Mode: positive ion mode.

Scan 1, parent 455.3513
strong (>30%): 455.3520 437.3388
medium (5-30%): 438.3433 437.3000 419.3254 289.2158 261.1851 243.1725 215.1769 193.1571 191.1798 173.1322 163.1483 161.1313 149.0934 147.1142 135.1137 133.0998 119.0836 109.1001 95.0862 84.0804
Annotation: Precursor loses H2O to 437.3388. Low-mass fragments fit 173.1322 C13H17+, 161.1313 C12H17+, 133.0998 C10H13+, 109.1001 C8H13+, 84.0804 C5H10N+. Formula: undetermined. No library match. Eluted at 6.8 min.

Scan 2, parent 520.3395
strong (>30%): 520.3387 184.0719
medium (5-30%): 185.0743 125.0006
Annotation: Probably LPC 18:2, C26H50NO7P, as [M+H]+. Estimated probability 0.84. Eluted at 6.8 min.
Peak formulas, by exact mass: 184.0719 = C5H15NO4P+; 520.3387 = C26H51NO7P+ precursor

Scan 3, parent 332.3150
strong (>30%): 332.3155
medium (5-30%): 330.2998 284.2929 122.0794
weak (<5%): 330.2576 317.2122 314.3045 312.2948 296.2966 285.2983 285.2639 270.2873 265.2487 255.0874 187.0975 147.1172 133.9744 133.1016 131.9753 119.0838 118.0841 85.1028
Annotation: The ion is C19H42NO3+. A better scan would help confirm this. Estimated probability 0.91. Eluted at 6.8 min.
Peak formulas, by exact mass: 284.2929 = C18H38NO+; 314.3045 = C19H40NO2+; 332.3155 = C19H42NO3+ precursor

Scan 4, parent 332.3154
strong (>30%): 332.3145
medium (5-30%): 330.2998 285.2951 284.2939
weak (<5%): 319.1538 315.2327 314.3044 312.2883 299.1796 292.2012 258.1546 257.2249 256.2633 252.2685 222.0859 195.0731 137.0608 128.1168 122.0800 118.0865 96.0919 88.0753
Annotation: Likely formula C19H41NO3 ([M+H]+, ion C19H42NO3+). Estimated probability 0.74. Eluted at 6.8 min.
Structure candidates for C19H41NO3 [M+H]+, most likely first: CCCCCCCCCCCCCCC[N+]([O-])(CCO)CCO (in silico), p=0.20; none of these, p=0.80
Peak formulas, by exact mass: 88.0753 = C4H10NO+; 118.0865 = C5H12NO2+; 122.0800 = C4H12NO3+; 252.2685 = C17H34N+; 284.2939 = C18H38NO+; 314.3044 = C19H40NO2+; 332.3145 = C19H42NO3+ precursor

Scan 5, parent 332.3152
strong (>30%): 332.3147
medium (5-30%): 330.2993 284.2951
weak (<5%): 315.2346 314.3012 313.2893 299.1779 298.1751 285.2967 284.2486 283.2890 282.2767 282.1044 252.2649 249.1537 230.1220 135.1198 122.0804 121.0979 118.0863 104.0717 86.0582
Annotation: Tentative composition C19H42NO3+. Eluted at 6.8 min.

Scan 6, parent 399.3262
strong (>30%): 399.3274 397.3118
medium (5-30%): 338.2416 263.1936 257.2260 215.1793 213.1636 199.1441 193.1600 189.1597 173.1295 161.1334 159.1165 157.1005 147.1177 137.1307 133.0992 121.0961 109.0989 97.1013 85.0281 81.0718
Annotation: Low-mass fragments fit 159.1165 C12H15+, 157.1005 C12H13+, 121.0961 C4H13N2O2+, 97.1013 C7H13+, 85.0281 C4H5O2+. Formula: undetermined. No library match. Eluted at 6.9 min.

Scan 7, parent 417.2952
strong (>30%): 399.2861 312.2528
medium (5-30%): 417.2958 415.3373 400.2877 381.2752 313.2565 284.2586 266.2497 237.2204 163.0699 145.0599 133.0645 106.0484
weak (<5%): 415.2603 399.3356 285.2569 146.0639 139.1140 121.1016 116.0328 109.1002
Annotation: Likely formula C21H40N2O6 ([M+H]+, ion C21H41N2O6+). A better scan would help confirm this. Estimated probability 0.89. Eluted at 6.9 min.
Structure candidates for C21H40N2O6 [M+H]+, most likely first: CCCCCCCCCCCCCC(O)CC(=O)NCC(=O)NC(CO)C(=O)O (in silico), p=0.11; CC(C)CCCCCCCCCCC(O)CC(=O)NCC(=O)NC(CO)C(=O)O (in silico), p=0.04; none of these, p=0.85
Peak formulas, by exact mass: 106.0484 = C3H8NO3+; 116.0328 = C4H6NO3+; 133.0645 = C9H9O+; 145.0599 = C5H9N2O3+; 163.0699 = C5H11N2O4+; 237.2204 = C16H29O+; 312.2528 = C18H34NO3+; 417.2958 = C21H41N2O6+ precursor

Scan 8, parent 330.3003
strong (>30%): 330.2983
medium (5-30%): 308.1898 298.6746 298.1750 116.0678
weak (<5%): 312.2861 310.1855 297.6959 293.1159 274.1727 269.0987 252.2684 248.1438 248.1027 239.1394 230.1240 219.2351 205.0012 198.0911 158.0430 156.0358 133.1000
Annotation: Tentative composition C19H40NO3+. A better scan would help confirm this. Eluted at 6.9 min.

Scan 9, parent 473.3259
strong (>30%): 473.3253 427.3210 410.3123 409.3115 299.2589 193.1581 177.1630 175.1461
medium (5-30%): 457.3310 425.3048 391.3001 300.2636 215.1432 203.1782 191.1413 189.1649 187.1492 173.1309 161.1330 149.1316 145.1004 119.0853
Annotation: The ion is C29H45O5+. A better scan would help confirm this. Eluted at 6.9 min.

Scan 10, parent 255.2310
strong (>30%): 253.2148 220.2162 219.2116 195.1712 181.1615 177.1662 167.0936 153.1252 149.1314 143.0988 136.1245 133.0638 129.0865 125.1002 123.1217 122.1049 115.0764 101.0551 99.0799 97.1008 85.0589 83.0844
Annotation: The ion is C16H31O2+. Eluted at 6.9 min.

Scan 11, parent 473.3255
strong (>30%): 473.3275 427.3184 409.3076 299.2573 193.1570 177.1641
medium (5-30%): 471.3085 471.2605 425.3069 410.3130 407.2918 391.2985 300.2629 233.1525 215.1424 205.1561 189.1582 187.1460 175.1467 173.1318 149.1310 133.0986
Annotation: Precursor loses CH2O2 to 427.3184, CH2O2 + H2O to 409.3076. Low-mass fragments fit 173.1318 C13H17+, 149.1310 C11H17+. Formula: undetermined. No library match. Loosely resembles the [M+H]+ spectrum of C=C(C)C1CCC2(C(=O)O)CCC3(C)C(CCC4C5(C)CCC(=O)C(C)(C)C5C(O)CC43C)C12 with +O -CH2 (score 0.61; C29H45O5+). Eluted at 7.0 min.

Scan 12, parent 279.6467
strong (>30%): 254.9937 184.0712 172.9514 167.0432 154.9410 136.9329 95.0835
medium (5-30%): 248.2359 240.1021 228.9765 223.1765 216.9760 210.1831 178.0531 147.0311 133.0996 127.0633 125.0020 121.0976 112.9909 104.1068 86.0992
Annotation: Formula: undetermined. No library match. Eluted at 7.0 min.

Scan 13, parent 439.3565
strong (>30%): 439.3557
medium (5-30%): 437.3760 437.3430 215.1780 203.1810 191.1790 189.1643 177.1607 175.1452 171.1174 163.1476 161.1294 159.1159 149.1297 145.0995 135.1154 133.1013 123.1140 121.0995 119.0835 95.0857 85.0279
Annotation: The ion is C30H47O2+. Eluted at 7.0 min.

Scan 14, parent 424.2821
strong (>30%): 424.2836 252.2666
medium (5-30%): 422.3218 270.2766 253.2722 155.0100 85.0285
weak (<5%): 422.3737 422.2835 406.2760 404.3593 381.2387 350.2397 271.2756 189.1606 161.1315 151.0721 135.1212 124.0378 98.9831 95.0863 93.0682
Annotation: Low-mass fragments fit 161.1315 C12H17+, 85.0285 C4H5O2+. Formula: undetermined. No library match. Eluted at 7.0 min.

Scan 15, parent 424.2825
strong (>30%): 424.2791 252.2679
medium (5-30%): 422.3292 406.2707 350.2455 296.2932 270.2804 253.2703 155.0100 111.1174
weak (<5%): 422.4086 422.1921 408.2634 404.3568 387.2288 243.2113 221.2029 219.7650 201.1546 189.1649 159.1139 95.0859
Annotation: Tentatively the lipid LPE O-15:1 (C20H42NO6P, [M+H]+). A better scan would help confirm this. Estimated probability 0.58. Eluted at 7.0 min.
Peak formulas, by exact mass: 95.0859 = C7H11+; 155.0100 = C3H8O5P+; 252.2679 = C17H34N+; 296.2932 = C19H38NO+; 406.2707 = C20H41NO5P+; 424.2791 = C20H43NO6P+ precursor

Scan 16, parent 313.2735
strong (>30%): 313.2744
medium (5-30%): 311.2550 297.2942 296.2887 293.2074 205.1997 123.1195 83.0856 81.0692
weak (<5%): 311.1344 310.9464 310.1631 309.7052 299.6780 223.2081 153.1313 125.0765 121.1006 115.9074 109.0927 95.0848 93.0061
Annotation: Low-mass fragments fit 95.0848 C7H11+, 83.0856 C6H11+, 81.0692 C6H9+. Formula: undetermined. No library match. Eluted at 7.0 min.

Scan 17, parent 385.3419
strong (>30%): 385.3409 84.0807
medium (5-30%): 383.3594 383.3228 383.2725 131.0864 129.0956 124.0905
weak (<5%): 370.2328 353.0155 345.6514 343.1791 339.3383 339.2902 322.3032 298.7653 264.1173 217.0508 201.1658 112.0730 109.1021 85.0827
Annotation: Tentative composition C22H45N2O3+. Class: Carboxylic acids and derivatives. May be an in-source fragment. Estimated probability 0.83. Eluted at 7.0 min.
Peak formulas, by exact mass: 84.0807 = C5H10N+; 385.3409 = C22H45N2O3+ precursor

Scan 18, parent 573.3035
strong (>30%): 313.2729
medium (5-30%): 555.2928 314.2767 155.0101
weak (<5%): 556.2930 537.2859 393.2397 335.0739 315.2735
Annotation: Probably LPI 16:0, C25H49O12P, as [M+H]+. Estimated probability 0.88. Eluted at 7.0 min.
Peak formulas, by exact mass: 155.0101 = C3H8O5P+; 313.2729 = C19H37O3+

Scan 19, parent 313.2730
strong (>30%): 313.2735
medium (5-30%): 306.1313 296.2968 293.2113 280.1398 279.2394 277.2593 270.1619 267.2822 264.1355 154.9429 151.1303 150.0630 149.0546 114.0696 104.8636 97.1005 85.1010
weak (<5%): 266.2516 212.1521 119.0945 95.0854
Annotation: Tentative composition C19H37O3+. Eluted at 7.0 min.

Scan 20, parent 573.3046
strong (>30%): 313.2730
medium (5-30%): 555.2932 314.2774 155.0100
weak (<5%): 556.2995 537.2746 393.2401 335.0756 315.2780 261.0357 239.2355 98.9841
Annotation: Probably LPI 16:0, C25H49O12P, as [M+H]+. Estimated probability 0.88. Eluted at 7.0 min.
Peak formulas, by exact mass: 155.0100 = C3H8O5P+; 313.2730 = C19H37O3+

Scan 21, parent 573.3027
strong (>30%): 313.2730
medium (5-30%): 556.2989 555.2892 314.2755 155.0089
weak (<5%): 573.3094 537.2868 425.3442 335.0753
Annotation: Probably LPI 16:0, C25H49O12P, as [M+H]+. Estimated probability 0.86. Eluted at 7.1 min.
Peak formulas, by exact mass: 155.0089 = C3H8O5P+; 313.2730 = C19H37O3+; 555.2892 = C25H48O11P+

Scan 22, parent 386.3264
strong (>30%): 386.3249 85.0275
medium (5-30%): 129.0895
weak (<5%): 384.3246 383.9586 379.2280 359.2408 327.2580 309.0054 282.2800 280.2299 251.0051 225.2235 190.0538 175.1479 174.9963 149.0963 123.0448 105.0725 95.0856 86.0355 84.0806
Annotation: Tentative composition C22H44NO4+. Estimated probability 0.61. Eluted at 7.1 min.
Peak formulas, by exact mass: 84.0806 = C5H10N+; 85.0275 = C4H5O2+; 95.0856 = C7H11+; 129.0895 = C7H13O2+; 149.0963 = C10H13O+; 175.1479 = C13H19+; 386.3249 = C22H44NO4+ precursor

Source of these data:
Organism or sample type: Mus musculus
MS platform: maXis
This injection: treatment: saline, Streptococcus; material: feces
Project: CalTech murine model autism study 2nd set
